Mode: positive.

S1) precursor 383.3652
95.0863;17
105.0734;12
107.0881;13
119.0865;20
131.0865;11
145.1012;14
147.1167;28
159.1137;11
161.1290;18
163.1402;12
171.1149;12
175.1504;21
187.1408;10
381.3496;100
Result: Best ion formula, uncertain: C26H48Na+. It comes off at 488 s.

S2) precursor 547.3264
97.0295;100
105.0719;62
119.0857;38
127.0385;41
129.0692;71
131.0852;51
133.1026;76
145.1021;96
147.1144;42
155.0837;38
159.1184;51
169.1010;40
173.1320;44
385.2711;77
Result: Best ion formula, uncertain: C31H47O8+. It comes off at 365 s.

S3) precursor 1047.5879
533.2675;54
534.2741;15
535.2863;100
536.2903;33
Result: Best ion formula, uncertain: C54H88NaO18+. Some main peaks are unassigned, so the spectrum may be mixed. It comes off at 334 s.

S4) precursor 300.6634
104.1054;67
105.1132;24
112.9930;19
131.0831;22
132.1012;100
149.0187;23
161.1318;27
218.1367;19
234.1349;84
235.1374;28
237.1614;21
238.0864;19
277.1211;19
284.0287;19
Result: Unknown. It comes off at 359 s.

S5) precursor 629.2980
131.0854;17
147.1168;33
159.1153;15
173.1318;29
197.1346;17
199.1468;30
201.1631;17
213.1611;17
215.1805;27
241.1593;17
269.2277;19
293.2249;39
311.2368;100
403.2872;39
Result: By mass alone: 147.1168 C11H15+, 131.0854 C10H11+. It comes off at 344 s.

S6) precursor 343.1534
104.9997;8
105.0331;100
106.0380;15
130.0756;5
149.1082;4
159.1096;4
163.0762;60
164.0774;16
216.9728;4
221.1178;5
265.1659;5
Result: Best ion formula, uncertain: C20H23O5+. A better scan would help confirm this. (p = 0.89). It comes off at 378 s.
Peak formulas, by exact mass: 221.1178: C13H17O3+; 163.0762: C10H11O2+; 105.0331: C7H5O+
Chance of each structure for C20H22O5 [M+H]+: Di(propylene glycol) dibenzoate, CC(COCC(C)OC(=O)c1ccccc1)OC(=O)c1ccccc1 0.30; 3-(3-benzoyloxypropoxy)propyl benzoate, O=C(OCCCOCCCOC(=O)c1ccccc1)c1ccccc1 0.09; 2-(2-benzoyloxypropoxy)propyl benzoate, CC(COC(=O)c1ccccc1)OCC(C)OC(=O)c1ccccc1 0.08; 2-(1-benzoyloxypropan-2-yloxy)propyl benzoate, CC(COC(=O)c1ccccc1)OC(C)COC(=O)c1ccccc1 0.04; none of these 0.49

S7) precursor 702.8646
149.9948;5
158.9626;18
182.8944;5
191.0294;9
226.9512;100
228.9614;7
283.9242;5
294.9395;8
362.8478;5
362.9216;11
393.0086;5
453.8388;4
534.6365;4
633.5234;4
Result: Reads as salt cluster ion (C10O10F15Na6+). (p = 0.64). It comes off at 735 s.

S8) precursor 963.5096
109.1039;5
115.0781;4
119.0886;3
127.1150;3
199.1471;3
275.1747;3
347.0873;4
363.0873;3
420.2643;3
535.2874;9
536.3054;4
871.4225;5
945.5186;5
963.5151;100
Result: Unknown. It comes off at 337 s.

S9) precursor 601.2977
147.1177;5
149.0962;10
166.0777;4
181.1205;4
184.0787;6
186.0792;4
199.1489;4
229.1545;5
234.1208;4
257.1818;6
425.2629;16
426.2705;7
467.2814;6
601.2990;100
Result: Best ion formula, uncertain: C31H46NaO10+. This ion alone may not settle the call. It comes off at 371 s.

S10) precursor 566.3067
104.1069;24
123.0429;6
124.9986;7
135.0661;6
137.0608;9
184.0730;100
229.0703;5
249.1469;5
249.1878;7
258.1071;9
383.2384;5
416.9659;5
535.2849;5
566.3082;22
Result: Best ion formula, uncertain: C26H49NO10P+. (p = 0.63). It comes off at 271 s.
Peak formulas, by exact mass: 566.3082: C26H49NO10P+ precursor; 229.0703: C10H13O6+; 184.0730: C5H15NO4P+; 135.0661: C5H11O4+; 104.1069: C5H14NO+

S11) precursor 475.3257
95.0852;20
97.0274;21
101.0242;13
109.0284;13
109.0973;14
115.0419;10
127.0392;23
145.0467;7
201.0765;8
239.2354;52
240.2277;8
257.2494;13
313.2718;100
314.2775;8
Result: Losses from the precursor: C6H10O5 to 313.2718. By mass alone: 127.0392 C6H7O3+, 109.0284 C6H5O2+, 95.0852 C7H11+. It comes off at 377 s.

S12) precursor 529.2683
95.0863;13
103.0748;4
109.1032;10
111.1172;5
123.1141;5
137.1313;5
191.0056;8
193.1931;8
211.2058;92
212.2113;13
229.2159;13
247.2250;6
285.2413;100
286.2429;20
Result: Ion formula C23H45O11S+; adduct and structure open. It comes off at 323 s.

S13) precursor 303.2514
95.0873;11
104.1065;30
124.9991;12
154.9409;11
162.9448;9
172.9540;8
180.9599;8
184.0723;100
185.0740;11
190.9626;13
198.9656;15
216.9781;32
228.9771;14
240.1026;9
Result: Unknown. It comes off at 349 s.

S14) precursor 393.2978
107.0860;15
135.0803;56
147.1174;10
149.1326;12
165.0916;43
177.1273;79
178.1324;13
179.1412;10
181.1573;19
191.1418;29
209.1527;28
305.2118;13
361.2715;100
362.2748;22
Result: Losses from the precursor: CH4O to 361.2715. By mass alone: 165.0916 C10H13O2+, 149.1326 C11H17+, 147.1174 C11H15+, 135.0803 C9H11O+, 107.0860 C8H11+. It comes off at 472 s.

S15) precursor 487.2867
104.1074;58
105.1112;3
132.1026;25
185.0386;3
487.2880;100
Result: By mass alone: 132.1026 C6H14NO2+, 104.1074 C5H14NO+. Often a marker: 104.1074 (choline); isomers are possible. It comes off at 349 s.

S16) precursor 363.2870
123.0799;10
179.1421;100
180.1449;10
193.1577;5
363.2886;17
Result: No confident match or formula. It comes off at 495 s.

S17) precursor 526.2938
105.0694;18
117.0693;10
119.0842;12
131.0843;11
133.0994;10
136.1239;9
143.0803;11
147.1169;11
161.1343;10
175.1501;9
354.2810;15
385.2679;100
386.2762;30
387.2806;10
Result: Ion formula C27H45NO7P+; adduct and structure open. It comes off at 344 s.

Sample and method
Species named by the depositors: Coral
MS platform: Q Exactive
Study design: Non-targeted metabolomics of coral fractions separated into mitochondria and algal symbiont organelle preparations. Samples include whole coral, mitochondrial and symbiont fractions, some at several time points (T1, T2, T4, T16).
Material: whole coral
Study: Coral Organelles
